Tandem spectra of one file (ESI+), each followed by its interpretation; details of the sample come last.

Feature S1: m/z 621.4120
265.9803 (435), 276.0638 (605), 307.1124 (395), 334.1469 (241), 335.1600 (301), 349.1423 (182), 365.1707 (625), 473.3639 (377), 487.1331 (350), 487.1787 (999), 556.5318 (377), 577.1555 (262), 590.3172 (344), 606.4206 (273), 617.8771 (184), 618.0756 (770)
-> Ion formula probably C30H62NaO11+. Another ion of the same compound would help confirm this. Elutes at 2.1 min.

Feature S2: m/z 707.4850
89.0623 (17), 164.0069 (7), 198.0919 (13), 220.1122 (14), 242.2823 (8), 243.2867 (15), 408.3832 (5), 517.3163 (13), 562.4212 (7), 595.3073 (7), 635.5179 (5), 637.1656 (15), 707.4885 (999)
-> Ion formula C35H72NaO12+; adduct and structure open. Another ion of the same compound would help confirm this. Elutes at 2.6 min.

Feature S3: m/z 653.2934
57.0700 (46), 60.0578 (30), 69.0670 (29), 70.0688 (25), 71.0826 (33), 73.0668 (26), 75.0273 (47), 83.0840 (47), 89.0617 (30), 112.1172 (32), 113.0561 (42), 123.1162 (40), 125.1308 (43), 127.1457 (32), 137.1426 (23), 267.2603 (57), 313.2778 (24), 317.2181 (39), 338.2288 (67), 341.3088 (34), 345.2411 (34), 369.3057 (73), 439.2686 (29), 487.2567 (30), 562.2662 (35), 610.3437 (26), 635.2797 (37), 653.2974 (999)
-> Precursor loses H2O to 635.2797. Small ions: 125.1308 C9H17+, 83.0840 C6H11+, 57.0700 C4H9+. Formula: undetermined. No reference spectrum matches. Elutes at 2.9 min.

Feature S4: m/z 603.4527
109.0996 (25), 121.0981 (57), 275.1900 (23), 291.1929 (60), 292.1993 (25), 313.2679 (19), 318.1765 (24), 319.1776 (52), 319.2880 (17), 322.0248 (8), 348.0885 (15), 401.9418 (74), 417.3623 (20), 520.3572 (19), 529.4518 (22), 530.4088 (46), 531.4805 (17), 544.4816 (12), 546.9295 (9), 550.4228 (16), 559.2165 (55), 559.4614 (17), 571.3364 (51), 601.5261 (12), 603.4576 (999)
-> Precursor loses CO2 to 559.4614, C2H2O3 to 529.4518. Formula: undetermined. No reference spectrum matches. Elutes at 3.3 min.

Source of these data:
Organism: Antarctic bacteria
Mass spectrometer: Agilent QTOF
Study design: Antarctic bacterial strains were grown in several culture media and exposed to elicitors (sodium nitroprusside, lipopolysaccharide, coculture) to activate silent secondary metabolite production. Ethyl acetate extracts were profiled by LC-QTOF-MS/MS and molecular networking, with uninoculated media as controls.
Treatment: untreated control
Medium: GYA
Dataset: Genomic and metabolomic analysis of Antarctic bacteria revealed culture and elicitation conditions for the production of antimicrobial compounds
